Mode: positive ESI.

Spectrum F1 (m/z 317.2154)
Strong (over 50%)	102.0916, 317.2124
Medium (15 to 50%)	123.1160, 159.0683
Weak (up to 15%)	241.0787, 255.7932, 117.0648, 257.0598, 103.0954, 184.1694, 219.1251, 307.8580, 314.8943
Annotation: Fragments with one fitting formula: 123.1160 C9H15+, 117.0648 C4H9N2O2+, 102.0916 C5H12NO+. No formula scored well. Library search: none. Eluted at 137 s.

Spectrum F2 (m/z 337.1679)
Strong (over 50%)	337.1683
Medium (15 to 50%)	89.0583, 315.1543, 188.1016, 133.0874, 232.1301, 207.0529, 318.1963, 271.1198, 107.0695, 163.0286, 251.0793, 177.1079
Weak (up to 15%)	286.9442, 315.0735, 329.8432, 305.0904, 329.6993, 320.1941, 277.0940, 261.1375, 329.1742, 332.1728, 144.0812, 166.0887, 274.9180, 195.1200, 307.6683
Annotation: Fragments with one fitting formula: 144.0812 C10H10N+, 107.0695 C4H11O3+. No formula scored well. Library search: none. Eluted at 180 s.

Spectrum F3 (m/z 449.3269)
Strong (over 50%)	431.3163 [C27H43O4+ (loss of H2O)]
Medium (15 to 50%)	432.3176, 133.0848, 89.0590
Weak (up to 15%)	177.1121, 102.0649, 155.0984, 149.1286, 303.1979, 284.9829, 80.0555, 177.1605, 305.2102 [C19H29O3+], 121.1015 [C9H13+], 128.9888, 175.1920, 175.0971 [C8H15O4+], 432.2231, 316.2362, 285.1819, 379.0565, 171.1200, 394.2237, 161.1348, 107.0838, 199.1203, 262.9370, 383.1133
Annotation: Best ion formula, uncertain: C27H45O5+. Confidence 0.59. Eluted at 202 s.

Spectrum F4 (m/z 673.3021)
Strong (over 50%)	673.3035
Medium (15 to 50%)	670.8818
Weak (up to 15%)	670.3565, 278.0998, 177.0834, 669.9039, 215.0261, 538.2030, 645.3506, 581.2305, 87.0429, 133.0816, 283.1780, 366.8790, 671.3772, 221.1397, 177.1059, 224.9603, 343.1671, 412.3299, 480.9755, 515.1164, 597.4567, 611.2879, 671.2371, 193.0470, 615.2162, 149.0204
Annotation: Best ion formula, uncertain: C30H50NaO15+. Another ion of the same compound would help confirm this. Eluted at 218 s.

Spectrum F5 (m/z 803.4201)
Strong (over 50%)	301.0887 [C11H18NaO8+], 803.4201 [C41H64NaO14+ (precursor)]
Medium (15 to 50%)	173.0418 [C5H10NaO5+]
Weak (up to 15%)	302.0927, 478.6606, 505.3469 [C28H50NaO6+], 550.3710, 639.3745, 711.2403, 115.9627, 185.1346, 357.0977, 794.4768, 411.3252, 716.4117, 800.7318, 785.5759, 357.9158, 410.2001, 411.2344, 525.3130, 798.5075, 801.3548
Annotation: Best ion formula, uncertain: C41H64NaO14+. Confidence 0.82. Eluted at 274 s.

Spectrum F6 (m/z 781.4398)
Strong (over 50%)	457.3309 [C29H45O4+]
Medium (15 to 50%)	485.3311 [C23H49O10+], 203.1765, 439.3209 [C29H43O3+], 458.3231, 133.0495 [C5H9O4+], 243.0901, 421.3189
Weak (up to 15%)	503.3367 [C30H47O6+], 411.3322, 175.1464, 395.3259, 457.2729, 189.1655, 177.1642 [C13H21+], 187.1494, 129.0589, 163.1501, 279.1096, 620.1387, 377.3194 [C28H41+], 95.0466, 393.3089, 605.9749, 440.3323, 235.1718, 249.1803, 394.3158
Annotation: Best ion formula, uncertain: C41H65O14+. Confidence 0.59. Eluted at 275 s.

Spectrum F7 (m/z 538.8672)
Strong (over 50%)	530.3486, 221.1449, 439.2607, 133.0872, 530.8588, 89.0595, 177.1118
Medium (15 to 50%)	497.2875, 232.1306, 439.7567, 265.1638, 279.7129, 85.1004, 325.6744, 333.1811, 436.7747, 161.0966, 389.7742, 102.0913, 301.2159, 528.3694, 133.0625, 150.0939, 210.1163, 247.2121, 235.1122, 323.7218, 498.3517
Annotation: Fragments with one fitting formula: 102.0913 C5H12NO+, 89.0595 C4H9O2+, 85.1004 C6H13+. Possible markers: 89.0595 (polyethylene glycol unit). No formula scored well. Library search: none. Eluted at 402 s.

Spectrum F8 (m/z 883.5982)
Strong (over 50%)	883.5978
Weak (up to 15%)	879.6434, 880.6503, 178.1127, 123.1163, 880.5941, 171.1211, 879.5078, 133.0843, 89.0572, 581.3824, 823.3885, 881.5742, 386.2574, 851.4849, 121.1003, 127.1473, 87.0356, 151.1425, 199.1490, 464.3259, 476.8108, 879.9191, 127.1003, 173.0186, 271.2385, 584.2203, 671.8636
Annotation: Best ion formula, uncertain: C43H88NaO16+. Another ion of the same compound would help confirm this. Eluted at 404 s.

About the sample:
Sample origin: Homo sapiens
Acquired on: maXis impact HD
Material: stool (fecal swab)
Extract: 90% ethanol-water
Method: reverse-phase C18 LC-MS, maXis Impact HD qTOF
Dataset: American Gut Phase 1 - Metabolomics
